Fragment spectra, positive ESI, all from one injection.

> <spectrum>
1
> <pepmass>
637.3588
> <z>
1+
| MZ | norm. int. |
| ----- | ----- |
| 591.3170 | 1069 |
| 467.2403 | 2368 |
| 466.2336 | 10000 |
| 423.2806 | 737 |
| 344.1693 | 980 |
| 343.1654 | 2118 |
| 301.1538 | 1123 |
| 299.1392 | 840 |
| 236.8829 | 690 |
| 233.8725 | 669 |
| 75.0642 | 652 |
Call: Tentative composition C35H49N4O7+. tR 4.0 min.
Annotated peaks: 299.1392: C17H19N2O3+; 301.1538: C17H21N2O3+; 343.1654: C19H23N2O4+; 466.2336: C26H32N3O5+ (loss of C9H17NO2); 467.2403: C26H33N3O5+•; 591.3170: C33H43N4O6+ (loss of C2H6O)

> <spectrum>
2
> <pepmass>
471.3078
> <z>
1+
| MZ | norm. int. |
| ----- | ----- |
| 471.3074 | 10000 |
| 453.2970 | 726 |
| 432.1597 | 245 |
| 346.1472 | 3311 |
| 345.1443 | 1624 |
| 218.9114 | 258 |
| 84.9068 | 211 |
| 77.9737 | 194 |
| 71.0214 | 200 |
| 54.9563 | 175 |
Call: Tentative composition C27H44NaO5+. Another ion of the same compound would help confirm this. tR 4.0 min.

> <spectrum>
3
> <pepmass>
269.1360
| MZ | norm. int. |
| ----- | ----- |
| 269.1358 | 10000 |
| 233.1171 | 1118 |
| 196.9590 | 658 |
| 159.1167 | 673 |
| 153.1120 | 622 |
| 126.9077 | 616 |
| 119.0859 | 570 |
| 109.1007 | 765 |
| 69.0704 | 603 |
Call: Composition C12H22NaO5+; not identified further. Another ion of the same compound would help confirm this. tR 4.0 min.

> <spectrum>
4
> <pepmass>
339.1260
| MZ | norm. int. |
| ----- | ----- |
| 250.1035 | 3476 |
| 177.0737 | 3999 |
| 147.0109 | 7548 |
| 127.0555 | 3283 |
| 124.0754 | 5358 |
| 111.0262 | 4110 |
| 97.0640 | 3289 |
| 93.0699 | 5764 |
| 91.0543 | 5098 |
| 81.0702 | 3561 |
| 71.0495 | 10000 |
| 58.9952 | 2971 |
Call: Tentative composition C17H23O5S+. This scan alone may not settle the call. tR 4.1 min.
Annotated peaks: 58.9952: C2H3S+; 71.0495: C4H7O+; 81.0702: C6H9+; 91.0543: C7H7+; 93.0699: C7H9+; 97.0640: C6H9O+; 111.0262: C6H7S+; 147.0109: C5H7O3S+ (loss of C12H16O2); 177.0737: C11H13S+ (loss of C6H10O5)

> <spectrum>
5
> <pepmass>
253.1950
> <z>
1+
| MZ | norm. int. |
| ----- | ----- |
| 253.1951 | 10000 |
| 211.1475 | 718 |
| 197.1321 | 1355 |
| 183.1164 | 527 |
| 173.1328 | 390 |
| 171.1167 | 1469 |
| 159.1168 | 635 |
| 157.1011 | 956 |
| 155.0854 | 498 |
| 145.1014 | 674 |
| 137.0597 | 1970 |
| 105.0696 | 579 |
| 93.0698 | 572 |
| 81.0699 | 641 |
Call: Tentative composition C19H25+. tR 4.1 min.
Annotated peaks: 81.0699: C6H9+ (loss of C13H16); 93.0698: C7H9+ (loss of C12H16); 105.0696: C8H9+ (loss of C11H16); 145.1014: C11H13+ (loss of C8H12); 155.0854: C12H11+ (loss of C7H14); 157.1011: C12H13+ (loss of C7H12); 159.1168: C12H15+ (loss of C7H10); 171.1167: C13H15+ (loss of C6H10); 173.1328: C13H17+ (loss of C6H8); 183.1164: C14H15+ (loss of C5H10); 197.1321: C15H17+ (loss of C4H8); 211.1475: C16H19+ (loss of C3H6); 253.1951: C19H25+ precursor
Structure candidates, most likely first: 0.07 Dehydroepiandrosterone, CC12CCC3C(CC=C4CC(O)CCC43C)C1CCC2=O as [M+H-2H2O]+; 0.05 CC12CCC(O)CC1=CCC1C2CCC23CC2=CCC13 as [M+H-H2O]+; 0.03 CC12C=CCC1C1C(O)C=C3CC(O)CCC3(C)C1CC2 as [M+H-2H2O]+ (in silico); 0.85 something else

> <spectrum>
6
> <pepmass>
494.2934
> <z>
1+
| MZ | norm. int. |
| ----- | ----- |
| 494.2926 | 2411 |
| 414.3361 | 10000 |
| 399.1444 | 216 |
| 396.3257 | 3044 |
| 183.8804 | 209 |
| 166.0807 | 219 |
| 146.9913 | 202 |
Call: Tentative composition C27H44NO5S+. tR 4.1 min.
Annotated peaks: 396.3257: C27H42NO+ (loss of H2O4S); 414.3361: C27H44NO2+ (loss of SO3); 494.2926: C27H44NO5S+ precursor

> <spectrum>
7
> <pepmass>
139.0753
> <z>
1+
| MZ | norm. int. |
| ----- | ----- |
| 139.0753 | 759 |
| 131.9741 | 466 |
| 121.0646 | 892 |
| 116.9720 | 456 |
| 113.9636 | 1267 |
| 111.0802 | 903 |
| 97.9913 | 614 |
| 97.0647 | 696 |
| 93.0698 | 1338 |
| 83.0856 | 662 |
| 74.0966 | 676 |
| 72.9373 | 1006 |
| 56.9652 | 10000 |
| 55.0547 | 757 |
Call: Composition C8H11O2+; not identified further. Some main peaks are unassigned, so the spectrum may be mixed. tR 4.1 min.

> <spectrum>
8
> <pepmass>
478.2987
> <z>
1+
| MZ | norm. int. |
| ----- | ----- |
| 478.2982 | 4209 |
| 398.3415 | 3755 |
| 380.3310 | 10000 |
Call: Tentative composition C27H44NO4S+. tR 4.2 min.
Annotated peaks: 380.3310: C27H42N+ (loss of H2O4S); 398.3415: C27H44NO+ (loss of SO3); 478.2982: C27H44NO4S+ precursor

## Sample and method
Source given for the study: environmental samples
Instrument: Q Exactive
Method: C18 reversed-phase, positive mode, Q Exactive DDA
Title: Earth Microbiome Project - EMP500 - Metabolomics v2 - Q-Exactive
